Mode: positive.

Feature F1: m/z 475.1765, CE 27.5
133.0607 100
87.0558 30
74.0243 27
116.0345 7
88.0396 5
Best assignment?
Small ions: 116.0345 C4H6NO3+, 88.0396 C3H6NO2+, 87.0558 C3H7N2O+, 74.0243 C2H4NO2+. Ranked ion formulas (unconfirmed): C16H31N2O14+, score 0.35.

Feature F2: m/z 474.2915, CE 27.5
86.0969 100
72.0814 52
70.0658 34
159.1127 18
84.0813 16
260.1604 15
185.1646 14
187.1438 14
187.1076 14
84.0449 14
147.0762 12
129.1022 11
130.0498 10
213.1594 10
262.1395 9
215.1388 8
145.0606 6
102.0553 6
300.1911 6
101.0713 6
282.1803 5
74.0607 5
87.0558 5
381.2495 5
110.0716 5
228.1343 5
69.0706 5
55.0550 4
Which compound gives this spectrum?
Ion formula probably C21H40N5O7+. This spectrum alone may not be enough to confirm it. Estimated probability 0.64.

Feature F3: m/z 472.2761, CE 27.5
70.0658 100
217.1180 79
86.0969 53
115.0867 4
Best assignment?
Ion formula probably C21H38N5O7+. Estimated probability 0.65.

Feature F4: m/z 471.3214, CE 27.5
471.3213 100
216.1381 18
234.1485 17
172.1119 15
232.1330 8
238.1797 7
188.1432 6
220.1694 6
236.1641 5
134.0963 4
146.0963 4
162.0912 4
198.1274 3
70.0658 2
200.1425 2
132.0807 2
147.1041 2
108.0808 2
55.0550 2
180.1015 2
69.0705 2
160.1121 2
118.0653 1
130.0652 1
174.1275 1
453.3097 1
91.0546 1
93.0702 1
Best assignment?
Fragments: 238.1797 C14H24NO2+, 234.1485 C14H20NO2+, 232.1330 C14H18NO2+, 216.1381 C14H18NO+, 188.1432 C13H18N+, 172.1119 C12H14N+. Ion formula probably C28H43N2O4+. Estimated probability 0.84.

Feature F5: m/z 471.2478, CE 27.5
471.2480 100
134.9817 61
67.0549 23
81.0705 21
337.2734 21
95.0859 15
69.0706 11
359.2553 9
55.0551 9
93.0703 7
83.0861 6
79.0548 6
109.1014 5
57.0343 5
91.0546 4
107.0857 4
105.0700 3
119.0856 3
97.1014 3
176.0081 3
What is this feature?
Fragments: 134.9817 CH5NaO4P+, 67.0549 C5H7+. [M+Na]+ of C22H41O7P; a weak lead is CCCCCC=CCC=CCCCCCCCC(=O)OCC(O)COP(=O)(O)OC or something close to it. Likely class: Glycerophospholipids. Estimated probability 0.57.
Structure candidates for C22H41O7P [M+Na]+, most likely first: CCCCCC=CCC=CCCCCCCCC(=O)OCC(O)COP(=O)(O)OC (0.57); CCCCCC=CCC=CCCCCCCCC(=O)OC(CO)COP(=O)(O)OC (in silico) (0.04); none of these (0.39)

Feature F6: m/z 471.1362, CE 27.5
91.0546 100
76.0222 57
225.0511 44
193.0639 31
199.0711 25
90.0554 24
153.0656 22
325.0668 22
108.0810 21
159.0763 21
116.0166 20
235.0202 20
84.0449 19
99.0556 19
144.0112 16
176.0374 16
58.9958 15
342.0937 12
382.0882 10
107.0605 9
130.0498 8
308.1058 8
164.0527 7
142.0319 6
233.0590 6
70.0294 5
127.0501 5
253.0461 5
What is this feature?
Precursor loses C5H7NO3 to 342.0937. Small ions: 159.0763 C6H11N2O3+, 108.0810 C7H10N+, 91.0546 C7H7+, 90.0554 C3H8NO2+, 84.0449 C4H6NO+.

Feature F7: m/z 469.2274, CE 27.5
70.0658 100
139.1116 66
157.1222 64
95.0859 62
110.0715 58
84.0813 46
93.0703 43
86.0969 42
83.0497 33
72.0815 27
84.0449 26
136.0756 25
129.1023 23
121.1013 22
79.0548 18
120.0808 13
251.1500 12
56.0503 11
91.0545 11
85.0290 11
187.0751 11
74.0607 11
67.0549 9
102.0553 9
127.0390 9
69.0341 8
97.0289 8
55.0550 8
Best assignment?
Small ions: 95.0859 C7H11+, 93.0703 C7H9+, 86.0969 C5H12N+, 84.0813 C5H10N+, 70.0658 C4H8N+.

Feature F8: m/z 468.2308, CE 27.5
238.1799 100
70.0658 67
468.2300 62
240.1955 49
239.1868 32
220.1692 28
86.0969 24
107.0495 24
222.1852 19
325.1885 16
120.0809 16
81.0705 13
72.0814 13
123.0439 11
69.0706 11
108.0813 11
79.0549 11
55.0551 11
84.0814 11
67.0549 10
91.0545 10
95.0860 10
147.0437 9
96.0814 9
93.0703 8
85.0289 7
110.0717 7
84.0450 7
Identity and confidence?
Small ions: 120.0809 C8H10N+, 107.0495 C7H7O+, 86.0969 C5H12N+, 81.0705 C6H9+, 70.0658 C4H8N+.

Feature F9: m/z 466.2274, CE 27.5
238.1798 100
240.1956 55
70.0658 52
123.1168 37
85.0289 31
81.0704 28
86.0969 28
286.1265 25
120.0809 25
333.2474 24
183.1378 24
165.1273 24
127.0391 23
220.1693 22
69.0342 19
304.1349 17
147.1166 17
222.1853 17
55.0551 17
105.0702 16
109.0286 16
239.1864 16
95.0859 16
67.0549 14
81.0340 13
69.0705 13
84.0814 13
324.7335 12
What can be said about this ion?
Fragment formulas: 240.1956 C14H26NO2+, 238.1798 C14H24NO2+, 183.1378 C11H19O2+, 123.1168 C9H15+, 85.0289 C4H5O2+, 81.0704 C6H9+. Ion formula probably C20H36NO11+. Estimated probability 0.53.

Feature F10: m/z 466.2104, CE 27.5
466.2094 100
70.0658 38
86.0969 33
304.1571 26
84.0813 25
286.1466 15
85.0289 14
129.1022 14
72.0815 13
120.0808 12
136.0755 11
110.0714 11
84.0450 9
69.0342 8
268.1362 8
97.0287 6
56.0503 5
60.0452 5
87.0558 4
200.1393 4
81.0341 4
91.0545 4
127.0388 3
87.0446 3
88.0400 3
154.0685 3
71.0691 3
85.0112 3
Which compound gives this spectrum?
Precursor loses C6H10O5 to 304.1571, C6H12O6 to 286.1466. Small ions: 86.0969 C5H12N+, 85.0289 C4H5O2+, 84.0813 C5H10N+, 72.0815 C4H10N+, 70.0658 C4H8N+.

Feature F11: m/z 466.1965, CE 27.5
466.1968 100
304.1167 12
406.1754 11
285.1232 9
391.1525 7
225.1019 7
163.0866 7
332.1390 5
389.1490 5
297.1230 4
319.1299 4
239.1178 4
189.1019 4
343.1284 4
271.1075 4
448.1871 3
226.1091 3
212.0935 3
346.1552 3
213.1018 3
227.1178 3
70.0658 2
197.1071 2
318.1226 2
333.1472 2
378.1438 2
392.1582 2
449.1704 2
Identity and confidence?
Precursor loses NH3 to 449.1704, H2O to 448.1871, C2H4O2 to 406.1754. Likely formula C25H27N3O6 ([M+H]+, ion C25H28N3O6+). Estimated probability 0.93.
Structure candidates for C25H27N3O6 [M+H]+, most likely first: Uroerythrin, C=CC1=C(C)C(=O)N=C1C=c1[nH]c(=Cc2[nH]c(O)c(C)c2CCC(=O)O)c(CCC(=O)O)c1C (0.29); C=CC1=C(C)C(=Cc2[nH]c(C=C3NC(=O)C(C)=C3CCC(=O)O)c(CCC(=O)O)c2C)NC1=O (0.25); none of these (0.46)

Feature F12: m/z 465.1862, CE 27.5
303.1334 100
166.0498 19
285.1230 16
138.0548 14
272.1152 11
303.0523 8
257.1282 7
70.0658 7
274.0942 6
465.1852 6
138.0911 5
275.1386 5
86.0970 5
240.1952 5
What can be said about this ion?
Precursor loses C6H10O5 to 303.1334, C6H12O6 to 285.1230. Small ions: 86.0970 C5H12N+, 70.0658 C4H8N+. Ranked ion formulas (unconfirmed): C22H29N2O9+, score 0.52. Top candidate: [M+H]+ of C22H28N2O9.

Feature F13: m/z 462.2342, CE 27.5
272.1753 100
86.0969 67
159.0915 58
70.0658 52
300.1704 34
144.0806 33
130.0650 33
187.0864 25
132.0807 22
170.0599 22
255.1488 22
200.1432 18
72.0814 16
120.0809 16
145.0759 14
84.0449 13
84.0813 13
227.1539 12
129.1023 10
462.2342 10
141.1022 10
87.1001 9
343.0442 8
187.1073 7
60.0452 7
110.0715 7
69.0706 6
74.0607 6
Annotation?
Assigned ions: 300.1704 C17H22N3O2+, 272.1753 C16H22N3O+, 159.0915 C10H11N2+, 144.0806 C10H10N+, 86.0969 C5H12N+, 70.0658 C4H8N+. Ion formula probably C22H32N5O6+. Estimated probability 0.58.
Structure candidates for C22H31N5O6 [M+H]+, most likely first: CC(C)CC(N)C(=O)NC(Cc1c[nH]c2ccccc12)C(=O)NC(CO)C(=O)NCC(=O)O (0.07); CCC(C)C(NC(=O)C(N)Cc1c[nH]c2ccccc12)C(=O)NC(CO)C(=O)NCC(=O)O (in silico) (0.05); none of these (0.88)

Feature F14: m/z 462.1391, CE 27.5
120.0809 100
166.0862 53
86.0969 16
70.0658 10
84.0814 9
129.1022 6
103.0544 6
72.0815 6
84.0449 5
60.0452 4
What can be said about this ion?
Small ions: 120.0809 C8H10N+, 103.0544 C8H7+, 86.0969 C5H12N+, 84.0814 C5H10N+, 70.0658 C4H8N+.

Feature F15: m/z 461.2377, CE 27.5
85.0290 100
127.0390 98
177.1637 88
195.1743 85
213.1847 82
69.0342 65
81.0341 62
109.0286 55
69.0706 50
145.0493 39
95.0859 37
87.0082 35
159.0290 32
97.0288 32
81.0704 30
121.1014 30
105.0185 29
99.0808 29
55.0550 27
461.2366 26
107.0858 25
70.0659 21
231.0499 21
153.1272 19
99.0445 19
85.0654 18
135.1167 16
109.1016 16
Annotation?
Small ions: 109.0286 C6H5O2+, 85.0290 C4H5O2+, 81.0341 C5H5O+, 69.0706 C5H9+, 69.0342 C4H5O+.

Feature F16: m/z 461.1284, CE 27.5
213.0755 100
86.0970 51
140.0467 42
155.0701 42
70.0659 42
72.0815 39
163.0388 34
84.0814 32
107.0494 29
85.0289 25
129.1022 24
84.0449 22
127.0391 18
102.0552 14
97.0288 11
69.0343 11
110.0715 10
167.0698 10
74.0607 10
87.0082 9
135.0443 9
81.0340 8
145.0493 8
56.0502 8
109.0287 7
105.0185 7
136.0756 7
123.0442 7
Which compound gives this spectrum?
Small ions: 107.0494 C7H7O+, 86.0970 C5H12N+, 84.0814 C5H10N+, 72.0815 C4H10N+, 70.0659 C4H8N+.

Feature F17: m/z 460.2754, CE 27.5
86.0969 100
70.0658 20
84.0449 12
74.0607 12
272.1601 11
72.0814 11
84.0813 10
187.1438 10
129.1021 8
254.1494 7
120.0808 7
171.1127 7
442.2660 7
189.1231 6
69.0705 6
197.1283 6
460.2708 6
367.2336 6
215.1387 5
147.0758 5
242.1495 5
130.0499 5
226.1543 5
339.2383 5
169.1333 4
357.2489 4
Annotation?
Small ions: 86.0969 C5H12N+, 84.0449 C4H6NO+, 74.0607 C3H8NO+, 72.0814 C4H10N+, 70.0658 C4H8N+. Ranked ion formulas (unconfirmed): C20H38N5O7+, score 0.20.

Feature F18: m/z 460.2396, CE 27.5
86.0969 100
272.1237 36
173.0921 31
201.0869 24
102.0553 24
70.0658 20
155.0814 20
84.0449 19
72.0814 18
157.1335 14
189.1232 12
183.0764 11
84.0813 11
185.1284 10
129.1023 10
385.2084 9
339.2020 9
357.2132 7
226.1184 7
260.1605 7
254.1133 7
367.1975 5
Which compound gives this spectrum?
Ion formula probably C19H34N5O8+. This spectrum alone may not be enough to confirm it. Estimated probability 0.70.

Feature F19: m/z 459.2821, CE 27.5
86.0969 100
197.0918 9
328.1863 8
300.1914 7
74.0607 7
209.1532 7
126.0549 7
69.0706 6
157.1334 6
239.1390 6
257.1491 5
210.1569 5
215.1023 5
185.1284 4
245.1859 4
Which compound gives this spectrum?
Fragments: 328.1863 C15H26N3O5+, 300.1914 C14H26N3O4+, 197.0918 C9H13N2O3+, 86.0969 C5H12N+. Likely formula C21H38N4O7 ([M+H]+, ion C21H39N4O7+). Estimated probability 0.85.

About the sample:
Species named by the depositors: Carica papaya
Instrument: Q Exactive
Dataset: Reference metabolome of Carica papaya, several tissues, redundant spectra removed
